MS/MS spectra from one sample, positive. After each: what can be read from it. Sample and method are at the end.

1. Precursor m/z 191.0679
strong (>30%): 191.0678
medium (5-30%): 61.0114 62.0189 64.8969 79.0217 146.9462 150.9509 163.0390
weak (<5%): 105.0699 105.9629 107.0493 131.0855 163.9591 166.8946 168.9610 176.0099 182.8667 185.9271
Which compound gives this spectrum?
Small ions: 107.0493 C7H7O+, 105.0699 C8H9+. Formula: undetermined. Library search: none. RT = 1.4 min

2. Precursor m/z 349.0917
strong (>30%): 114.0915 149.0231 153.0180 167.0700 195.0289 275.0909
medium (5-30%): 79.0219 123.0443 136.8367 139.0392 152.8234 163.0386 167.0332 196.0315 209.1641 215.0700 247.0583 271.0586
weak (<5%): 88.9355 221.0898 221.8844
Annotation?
Small ions: 139.0392 C7H7O3+, 123.0443 C7H7O2+, 114.0915 C6H12NO+. Formula: undetermined. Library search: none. RT = 1.9 min

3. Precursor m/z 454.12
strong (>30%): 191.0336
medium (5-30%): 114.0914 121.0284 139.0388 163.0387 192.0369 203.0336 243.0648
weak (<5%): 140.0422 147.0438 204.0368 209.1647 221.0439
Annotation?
Best ion formula, uncertain: C24H21O9+. What was isolated is the M+1 isotope of that ion. RT = 2.2 min

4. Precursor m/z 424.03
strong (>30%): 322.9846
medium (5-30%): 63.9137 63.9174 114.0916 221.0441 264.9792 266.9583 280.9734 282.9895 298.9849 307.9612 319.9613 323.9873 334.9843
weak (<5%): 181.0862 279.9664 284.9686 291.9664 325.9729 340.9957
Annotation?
Reads as inorganic or metal-containing ion. RT = 2.6 min

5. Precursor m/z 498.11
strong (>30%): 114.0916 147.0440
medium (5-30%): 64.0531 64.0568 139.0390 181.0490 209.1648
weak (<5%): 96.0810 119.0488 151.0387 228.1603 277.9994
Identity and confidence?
Small ions: 139.0390 C7H7O3+, 114.0916 C6H12NO+. Formula: undetermined. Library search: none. RT = 2.6 min

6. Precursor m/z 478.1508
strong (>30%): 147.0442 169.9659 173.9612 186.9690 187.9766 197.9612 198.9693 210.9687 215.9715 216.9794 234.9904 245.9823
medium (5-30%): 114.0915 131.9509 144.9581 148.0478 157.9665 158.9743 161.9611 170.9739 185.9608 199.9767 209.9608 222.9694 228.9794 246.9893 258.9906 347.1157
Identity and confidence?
Reads as iron adduct ion (FeC16H37NO9Cl+). RT = 2.7 min

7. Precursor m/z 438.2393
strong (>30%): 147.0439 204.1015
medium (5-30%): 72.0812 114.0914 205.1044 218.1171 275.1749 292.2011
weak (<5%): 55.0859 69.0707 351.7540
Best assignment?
Small ions: 114.0914 C6H12NO+, 72.0812 C4H10N+. Formula: undetermined. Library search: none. RT = 3.0 min

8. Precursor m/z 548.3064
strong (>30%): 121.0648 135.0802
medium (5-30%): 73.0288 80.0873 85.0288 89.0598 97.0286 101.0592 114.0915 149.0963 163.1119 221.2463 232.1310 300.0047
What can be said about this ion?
Small ions: 163.1119 C11H15O+, 149.0963 C10H13O+, 135.0802 C9H11O+, 121.0648 C8H9O+, 114.0915 C6H12NO+, 97.0286 C5H5O2+, 89.0598 C4H9O2+, 85.0288 C4H5O2+, 73.0288 C3H5O2+. Formula: undetermined. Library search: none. RT = 3.3 min

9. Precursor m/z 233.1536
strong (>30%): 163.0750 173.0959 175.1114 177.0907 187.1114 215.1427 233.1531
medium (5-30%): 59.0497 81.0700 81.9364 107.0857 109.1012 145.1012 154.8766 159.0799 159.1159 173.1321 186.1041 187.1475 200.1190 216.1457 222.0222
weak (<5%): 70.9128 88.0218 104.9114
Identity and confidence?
Small ions: 173.0959 C12H13O+, 145.1012 C11H13+, 109.1012 C8H13+, 107.0857 C8H11+, 81.0700 C6H9+. Formula: undetermined. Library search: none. RT = 3.4 min

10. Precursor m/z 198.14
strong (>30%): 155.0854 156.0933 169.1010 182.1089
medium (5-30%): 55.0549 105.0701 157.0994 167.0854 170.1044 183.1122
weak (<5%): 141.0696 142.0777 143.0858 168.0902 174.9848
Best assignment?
Small ions: 169.1010 C13H13+, 155.0854 C12H11+. Formula: undetermined. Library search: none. RT = 3.5 min

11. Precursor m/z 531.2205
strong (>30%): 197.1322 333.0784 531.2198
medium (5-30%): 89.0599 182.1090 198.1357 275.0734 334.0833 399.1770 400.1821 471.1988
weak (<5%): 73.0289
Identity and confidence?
Small ions: 89.0599 C4H9O2+, 73.0289 C3H5O2+. Formula: undetermined. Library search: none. RT = 3.5 min

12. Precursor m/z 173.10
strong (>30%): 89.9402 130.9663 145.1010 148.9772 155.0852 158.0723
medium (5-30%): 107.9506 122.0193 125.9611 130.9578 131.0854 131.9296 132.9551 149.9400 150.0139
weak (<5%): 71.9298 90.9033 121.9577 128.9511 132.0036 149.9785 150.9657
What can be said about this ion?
Formula: undetermined. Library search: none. RT = 3.6 min

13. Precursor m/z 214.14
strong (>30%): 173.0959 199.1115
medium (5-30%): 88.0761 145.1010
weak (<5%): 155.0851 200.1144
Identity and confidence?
Small ions: 88.0761 C4H10NO+. Formula: undetermined. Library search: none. RT = 3.7 min

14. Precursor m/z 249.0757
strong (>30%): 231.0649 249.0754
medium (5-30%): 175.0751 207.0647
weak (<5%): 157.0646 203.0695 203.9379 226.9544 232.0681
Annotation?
Small ions: 157.0646 C11H9O+. Formula: undetermined. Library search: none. RT = 3.7 min

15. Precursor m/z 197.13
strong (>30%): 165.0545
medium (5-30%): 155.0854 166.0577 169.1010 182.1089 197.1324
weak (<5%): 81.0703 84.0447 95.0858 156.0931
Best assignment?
Formula: undetermined. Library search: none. RT = 3.9 min

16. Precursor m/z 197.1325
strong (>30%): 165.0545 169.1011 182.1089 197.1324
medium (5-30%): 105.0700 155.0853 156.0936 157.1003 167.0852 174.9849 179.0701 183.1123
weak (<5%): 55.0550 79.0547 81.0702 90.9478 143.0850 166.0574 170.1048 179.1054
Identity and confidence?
Small ions: 169.1011 C13H13+, 105.0700 C8H9+. Formula: undetermined. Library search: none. RT = 3.9 min

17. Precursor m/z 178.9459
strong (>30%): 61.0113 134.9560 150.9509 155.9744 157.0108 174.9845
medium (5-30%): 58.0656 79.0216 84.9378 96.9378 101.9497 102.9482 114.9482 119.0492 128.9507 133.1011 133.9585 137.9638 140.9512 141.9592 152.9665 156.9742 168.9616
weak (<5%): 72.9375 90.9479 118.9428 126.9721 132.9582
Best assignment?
Reads as inorganic or metal-containing ion. RT = 4.0 min

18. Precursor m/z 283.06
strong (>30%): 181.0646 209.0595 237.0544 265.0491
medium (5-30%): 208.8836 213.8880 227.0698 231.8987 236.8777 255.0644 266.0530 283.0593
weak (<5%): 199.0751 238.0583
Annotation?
Formula: undetermined. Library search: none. RT = 4.4 min

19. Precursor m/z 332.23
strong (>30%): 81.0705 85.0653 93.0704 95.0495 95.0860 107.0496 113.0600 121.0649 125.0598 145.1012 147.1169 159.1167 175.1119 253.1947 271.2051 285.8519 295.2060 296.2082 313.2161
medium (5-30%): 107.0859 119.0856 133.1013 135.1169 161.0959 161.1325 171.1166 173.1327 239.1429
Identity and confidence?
Small ions: 161.1325 C12H17+, 147.1169 C11H15+, 135.1169 C10H15+, 133.1013 C10H13+, 125.0598 C7H9O2+, 121.0649 C8H9O+, 119.0856 C9H11+, 113.0600 C6H9O2+, 107.0859 C8H11+, 107.0496 C7H7O+, 95.0860 C7H11+, 95.0495 C6H7O+, 93.0704 C7H9+, 85.0653 C5H9O+, 81.0705 C6H9+. Formula: undetermined. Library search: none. RT = 4.4 min

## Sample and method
Species: Euphorbiaceae
Mass spectrometer: Q-Exactive Plus
Preparation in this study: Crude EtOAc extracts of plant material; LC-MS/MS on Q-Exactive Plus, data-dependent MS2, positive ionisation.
Method: Q-Exactive Plus, ddMS2, positive mode
Material: plant crude extract
Setting: New Caledonia
Extract: ethyl acetate
Study: New Caledonian Euphorbiaceae part2
